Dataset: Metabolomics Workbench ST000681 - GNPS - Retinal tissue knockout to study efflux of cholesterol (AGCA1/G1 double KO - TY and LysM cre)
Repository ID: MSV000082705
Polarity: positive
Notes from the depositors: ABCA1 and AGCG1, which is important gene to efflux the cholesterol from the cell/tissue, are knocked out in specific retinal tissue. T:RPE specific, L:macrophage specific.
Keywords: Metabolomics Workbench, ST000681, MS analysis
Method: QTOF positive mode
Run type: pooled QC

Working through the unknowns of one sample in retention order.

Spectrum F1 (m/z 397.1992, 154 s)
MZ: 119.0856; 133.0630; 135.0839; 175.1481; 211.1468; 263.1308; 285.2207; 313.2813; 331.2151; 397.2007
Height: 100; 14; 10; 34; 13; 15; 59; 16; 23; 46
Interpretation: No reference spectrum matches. No confident formula. Small ions: 119.0856 C9H11+.

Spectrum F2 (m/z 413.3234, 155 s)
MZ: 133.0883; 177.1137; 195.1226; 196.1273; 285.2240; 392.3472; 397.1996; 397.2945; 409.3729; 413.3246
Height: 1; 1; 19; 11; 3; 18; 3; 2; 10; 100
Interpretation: Composition C22H46NaO5+; not identified further. This ion alone may not settle the call.

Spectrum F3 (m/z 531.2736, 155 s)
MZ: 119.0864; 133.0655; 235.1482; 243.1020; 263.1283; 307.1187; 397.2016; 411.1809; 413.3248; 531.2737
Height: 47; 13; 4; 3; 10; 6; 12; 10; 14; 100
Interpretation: Best ion formula, uncertain: C33H39O6+. This ion alone may not settle the call.
Peak formulas, by exact mass: m/z 119.0864 C9H11+; m/z 133.0655 C9H9O+; m/z 235.1482 C18H19+; m/z 243.1020 C15H15O3+; m/z 263.1283 C15H19O4+; m/z 307.1187 C16H19O6+; m/z 397.2016 C24H29O5+ (loss of C9H10O); m/z 411.1809 C24H27O6+ (loss of C9H12); m/z 531.2737 C33H39O6+ precursor

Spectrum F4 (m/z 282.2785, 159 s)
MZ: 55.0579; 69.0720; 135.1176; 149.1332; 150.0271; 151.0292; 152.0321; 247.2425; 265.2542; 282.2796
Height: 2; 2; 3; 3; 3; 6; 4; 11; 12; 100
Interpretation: Probably FA 18:1 amide, C18H35NO, as [M+H]+.
Peak formulas, by exact mass: m/z 135.1176 C10H15+ (loss of C8H21NO); m/z 149.1332 C11H17+ (loss of C7H19NO); m/z 247.2425 C18H31+ (loss of H2O + NH3); m/z 265.2542 C18H33O+ (loss of NH3); m/z 282.2796 C18H36NO+ precursor

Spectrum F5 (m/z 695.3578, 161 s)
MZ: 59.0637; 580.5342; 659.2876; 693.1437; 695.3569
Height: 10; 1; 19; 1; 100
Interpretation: Best ion formula, uncertain: C35H57N2O8P2+. This ion alone may not settle the call.

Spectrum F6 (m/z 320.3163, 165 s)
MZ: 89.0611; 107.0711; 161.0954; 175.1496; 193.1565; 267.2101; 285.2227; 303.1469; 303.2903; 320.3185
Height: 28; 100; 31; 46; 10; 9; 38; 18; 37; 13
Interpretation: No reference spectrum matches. No confident formula. Precursor loses NH3 to 303.2903. Small ions: 107.0711 C4H11O3+.

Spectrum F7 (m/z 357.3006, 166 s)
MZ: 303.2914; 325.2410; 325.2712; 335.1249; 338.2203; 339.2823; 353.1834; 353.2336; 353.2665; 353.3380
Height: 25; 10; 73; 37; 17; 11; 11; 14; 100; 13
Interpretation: Best ion formula, uncertain: C21H41O4+. A better scan would help confirm this. Some main peaks are unassigned, so the spectrum may be mixed.

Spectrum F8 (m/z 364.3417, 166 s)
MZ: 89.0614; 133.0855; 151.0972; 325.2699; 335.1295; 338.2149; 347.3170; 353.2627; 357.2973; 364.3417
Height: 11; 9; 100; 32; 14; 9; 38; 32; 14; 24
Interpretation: Likely formula C20H42O4 ([M+NH4]+, ion C20H46NO4+).
Peak formulas, by exact mass: m/z 151.0972 C6H15O4+; m/z 347.3170 C20H43O4+ (loss of NH3); m/z 364.3417 C20H46NO4+ precursor
Chance of each structure for C20H42O4 [M+NH4]+: 2-[2-(2-tetradecoxyethoxy)ethoxy]ethanol, CCCCCCCCCCCCCCOCCOCCOCCO (0.38); none of these (0.62)

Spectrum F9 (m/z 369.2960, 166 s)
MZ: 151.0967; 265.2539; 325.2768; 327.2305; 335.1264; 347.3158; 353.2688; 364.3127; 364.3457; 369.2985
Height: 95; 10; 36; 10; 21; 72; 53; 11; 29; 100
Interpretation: Best ion formula, uncertain: C20H42NaO4+. This ion alone may not settle the call.

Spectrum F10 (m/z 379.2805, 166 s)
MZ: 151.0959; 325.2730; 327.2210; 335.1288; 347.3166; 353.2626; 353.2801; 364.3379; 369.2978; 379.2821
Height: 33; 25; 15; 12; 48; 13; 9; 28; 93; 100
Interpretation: Best ion formula, uncertain: C21H40NaO4+. This ion alone may not settle the call. Some main peaks are unassigned, so the spectrum may be mixed.

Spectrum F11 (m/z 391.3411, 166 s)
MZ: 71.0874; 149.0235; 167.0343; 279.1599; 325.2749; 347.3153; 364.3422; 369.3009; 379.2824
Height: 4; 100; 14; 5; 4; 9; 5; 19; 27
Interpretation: Best ion formula, uncertain: C22H47O5+. This spectrum alone may not be enough to confirm it.

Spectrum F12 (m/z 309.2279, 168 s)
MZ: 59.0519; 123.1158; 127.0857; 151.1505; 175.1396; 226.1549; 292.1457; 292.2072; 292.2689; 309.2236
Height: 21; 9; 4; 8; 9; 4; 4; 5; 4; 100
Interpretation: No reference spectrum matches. No confident formula.

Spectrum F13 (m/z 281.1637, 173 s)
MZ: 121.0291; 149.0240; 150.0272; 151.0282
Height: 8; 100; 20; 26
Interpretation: Best ion formula, uncertain: C16H23O4+. The selected precursor is its M+2 isotope peak.

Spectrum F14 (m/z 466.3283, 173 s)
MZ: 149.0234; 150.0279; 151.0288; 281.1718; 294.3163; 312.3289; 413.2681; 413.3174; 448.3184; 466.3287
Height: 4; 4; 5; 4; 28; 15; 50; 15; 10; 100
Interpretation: Composition C23H49NO6P+; not identified further.

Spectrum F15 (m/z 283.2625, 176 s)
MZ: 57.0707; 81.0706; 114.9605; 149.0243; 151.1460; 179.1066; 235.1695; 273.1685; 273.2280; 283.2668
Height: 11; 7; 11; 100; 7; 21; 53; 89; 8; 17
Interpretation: Likely formula C18H34O2 ([M+H]+, ion C18H35O2+). Some main peaks are unassigned, so the spectrum may be mixed.

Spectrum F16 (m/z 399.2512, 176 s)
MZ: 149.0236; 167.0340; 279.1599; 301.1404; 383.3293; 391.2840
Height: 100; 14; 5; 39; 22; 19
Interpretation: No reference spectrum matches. Formula candidates: C18H40O7P+ 0.09.

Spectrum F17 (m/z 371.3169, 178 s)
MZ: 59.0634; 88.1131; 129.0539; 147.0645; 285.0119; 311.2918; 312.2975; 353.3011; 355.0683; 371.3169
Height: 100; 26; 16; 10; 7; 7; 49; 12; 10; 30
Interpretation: Best ion formula, uncertain: C22H43O4+. A better scan would help confirm this.

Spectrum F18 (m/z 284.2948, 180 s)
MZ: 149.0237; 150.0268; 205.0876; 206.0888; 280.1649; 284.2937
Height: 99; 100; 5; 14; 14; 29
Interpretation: Best ion formula, uncertain: C18H38NO+. Some main peaks are unassigned, so the spectrum may be mixed.

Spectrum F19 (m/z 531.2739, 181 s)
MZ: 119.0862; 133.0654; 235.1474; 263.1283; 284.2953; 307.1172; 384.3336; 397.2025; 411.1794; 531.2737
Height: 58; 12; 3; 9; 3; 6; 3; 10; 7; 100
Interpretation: Best ion formula, uncertain: C33H39O6+. This ion alone may not settle the call.
Peak formulas, by exact mass: m/z 119.0862 C9H11+; m/z 133.0654 C9H9O+; m/z 235.1474 C18H19+; m/z 263.1283 C15H19O4+; m/z 307.1172 C16H19O6+; m/z 397.2025 C24H29O5+ (loss of C9H10O); m/z 411.1794 C24H27O6+ (loss of C9H12); m/z 531.2737 C33H39O6+ precursor

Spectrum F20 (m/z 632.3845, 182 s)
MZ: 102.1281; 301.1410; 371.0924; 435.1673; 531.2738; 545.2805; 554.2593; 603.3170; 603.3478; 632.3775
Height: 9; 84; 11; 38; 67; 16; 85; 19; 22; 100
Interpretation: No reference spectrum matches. No confident formula. Small ions: 102.1281 C6H16N+.

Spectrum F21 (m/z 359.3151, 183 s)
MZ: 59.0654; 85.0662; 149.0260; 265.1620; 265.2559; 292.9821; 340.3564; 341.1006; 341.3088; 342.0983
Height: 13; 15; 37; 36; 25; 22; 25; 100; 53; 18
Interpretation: Best ion formula, uncertain: C21H43O4+. A better scan would help confirm this.

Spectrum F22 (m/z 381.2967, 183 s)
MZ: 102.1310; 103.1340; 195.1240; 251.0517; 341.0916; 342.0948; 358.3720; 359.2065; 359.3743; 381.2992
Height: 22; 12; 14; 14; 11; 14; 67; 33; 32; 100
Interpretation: Best ion formula, uncertain: C21H42NaO4+. This ion alone may not settle the call. Some main peaks are unassigned, so the spectrum may be mixed.

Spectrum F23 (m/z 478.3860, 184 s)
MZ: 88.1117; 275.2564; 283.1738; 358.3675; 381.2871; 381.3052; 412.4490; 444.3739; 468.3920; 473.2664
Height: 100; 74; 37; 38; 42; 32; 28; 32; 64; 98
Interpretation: Best ion formula, uncertain: C29H52NO4+. A better scan would help confirm this. Some main peaks are unassigned, so the spectrum may be mixed.

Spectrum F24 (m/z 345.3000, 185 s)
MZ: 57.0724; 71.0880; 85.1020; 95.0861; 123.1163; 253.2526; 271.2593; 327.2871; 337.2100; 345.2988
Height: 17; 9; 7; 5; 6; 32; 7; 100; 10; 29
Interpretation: Composition C20H41O4+; not identified further. A better scan would help confirm this.

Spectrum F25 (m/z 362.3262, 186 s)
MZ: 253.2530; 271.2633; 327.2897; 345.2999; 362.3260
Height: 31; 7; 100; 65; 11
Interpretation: Probably MG 17:0, C20H40O4, as [M+NH4]+.
Peak formulas, by exact mass: m/z 253.2530 C17H33O+ (loss of C3H11NO3); m/z 271.2633 C17H35O2+ (loss of C3H9NO2); m/z 327.2897 C20H39O3+ (loss of H2O + NH3); m/z 345.2999 C20H41O4+ (loss of NH3); m/z 362.3260 C20H44NO4+ precursor

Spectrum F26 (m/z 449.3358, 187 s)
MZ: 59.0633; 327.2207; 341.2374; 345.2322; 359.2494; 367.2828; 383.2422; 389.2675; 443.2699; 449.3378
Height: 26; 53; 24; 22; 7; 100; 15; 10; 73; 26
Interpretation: Composition C26H45N2O4+; not identified further. This ion alone may not settle the call. Some main peaks are unassigned, so the spectrum may be mixed.

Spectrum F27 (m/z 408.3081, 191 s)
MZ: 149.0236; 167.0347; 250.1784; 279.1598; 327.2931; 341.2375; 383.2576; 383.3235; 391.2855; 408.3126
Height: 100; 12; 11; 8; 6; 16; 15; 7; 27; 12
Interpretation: Likely formula C24H38O4 ([M+NH4]+, ion C24H42NO4+).
Peak formulas, by exact mass: m/z 149.0236 C8H5O3+; m/z 167.0347 C8H7O4+; m/z 279.1598 C16H23O4+ (loss of C8H19N); m/z 391.2855 C24H39O4+ (loss of NH3); m/z 408.3126 C24H42NO4+ precursor
Chance of each structure for C24H38O4 [M+NH4]+: Bis(2-ethylhexyl) terephthalate, CCCCC(CC)COC(=O)c1ccc(C(=O)OCC(CC)CCCC)cc1 (0.30); bis(2-ethylhexyl) benzene-1,3-dicarboxylate, CCCCC(CC)COC(=O)c1cccc(C(=O)OCC(CC)CCCC)c1 (0.09); dioctyl benzene-1,4-dicarboxylate, CCCCCCCCOC(=O)c1ccc(C(=O)OCCCCCCCC)cc1 (0.06); bis(6-methylheptyl) benzene-1,3-dicarboxylate, CC(C)CCCCCOC(=O)c1cccc(C(=O)OCCCCCC(C)C)c1 (0.04); dioctyl benzene-1,3-dicarboxylate, CCCCCCCCOC(=O)c1cccc(C(=O)OCCCCCCCC)c1 (0.04); none of these (0.47)

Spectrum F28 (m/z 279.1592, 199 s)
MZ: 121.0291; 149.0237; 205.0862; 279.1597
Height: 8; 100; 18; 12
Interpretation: [M+H]+ of C16H22O4; a weak lead is Dibutyl phthalate, CCCCOC(=O)c1ccccc1C(=O)OCCCC or something close to it.
Peak formulas, by exact mass: m/z 121.0291 C7H5O2+ (loss of C9H18O2); m/z 149.0237 C8H5O3+ (loss of C8H18O); m/z 205.0862 C12H13O3+ (loss of C4H10O); m/z 279.1597 C16H23O4+ precursor
Chance of each structure for C16H22O4 [M+H]+: Octyl hydrogen phthalate, CCCCCCCCOC(=O)c1ccccc1C(=O)O (0.30); Dibutyl phthalate, CCCCOC(=O)c1ccccc1C(=O)OCCCC (0.20); Diisobutyl phthalate, CC(C)COC(=O)c1ccccc1C(=O)OCC(C)C (0.05); none of these (0.45)

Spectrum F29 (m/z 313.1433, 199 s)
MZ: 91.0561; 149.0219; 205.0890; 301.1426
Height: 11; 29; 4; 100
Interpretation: [M+H]+ of C19H20O4; probably Benzyl butyl phthalate, CCCCOC(=O)c1ccccc1C(=O)OCc1ccccc1 or a near isomer. A better scan would help confirm this.
Chance of each structure for C19H20O4 [M+H]+: Benzyl butyl phthalate, CCCCOC(=O)c1ccccc1C(=O)OCc1ccccc1 (0.71); none of these (0.29)

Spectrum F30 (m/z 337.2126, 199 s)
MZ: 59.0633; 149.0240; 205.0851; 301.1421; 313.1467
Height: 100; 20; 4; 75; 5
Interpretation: Likely metal adduct ion.

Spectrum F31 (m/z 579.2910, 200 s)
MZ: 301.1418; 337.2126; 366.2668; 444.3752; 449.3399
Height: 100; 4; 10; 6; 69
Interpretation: Best ion formula, uncertain: C32H44NaO8+.
Peak formulas, by exact mass: m/z 301.1418 C16H22NaO4+; m/z 337.2126 C21H30NaO2+

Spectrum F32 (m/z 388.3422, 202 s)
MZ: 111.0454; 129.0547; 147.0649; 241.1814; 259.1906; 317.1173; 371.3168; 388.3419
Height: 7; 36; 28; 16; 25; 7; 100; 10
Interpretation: [M+NH4]+ of C22H42O4; probably Di(2-ethylhexyl) adipate, CCCCC(CC)COC(=O)CCCCC(=O)OCC(CC)CCCC or a near isomer.
Peak formulas, by exact mass: m/z 129.0547 C6H9O3+; m/z 147.0649 C6H11O4+; m/z 259.1906 C14H27O4+ (loss of C8H19N); m/z 371.3168 C22H43O4+ (loss of NH3); m/z 388.3419 C22H46NO4+ precursor
Chance of each structure for C22H42O4 [M+NH4]+: Di(2-ethylhexyl) adipate, CCCCC(CC)COC(=O)CCCCC(=O)OCC(CC)CCCC (0.42); Dioctyl adipate, CCCCCCCCOC(=O)CCCCC(=O)OCCCCCCCC (0.07); none of these (0.51)

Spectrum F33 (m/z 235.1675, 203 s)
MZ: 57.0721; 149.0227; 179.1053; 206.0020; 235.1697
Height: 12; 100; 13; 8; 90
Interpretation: Best ion formula, uncertain: C15H23O2+. A better scan would help confirm this. Some main peaks are unassigned, so the spectrum may be mixed.

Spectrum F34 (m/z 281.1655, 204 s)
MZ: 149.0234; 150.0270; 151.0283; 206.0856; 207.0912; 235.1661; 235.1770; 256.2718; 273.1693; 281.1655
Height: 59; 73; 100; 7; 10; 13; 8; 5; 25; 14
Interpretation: Best ion formula, uncertain: C16H23O4+. The selected precursor is its M+2 isotope peak.
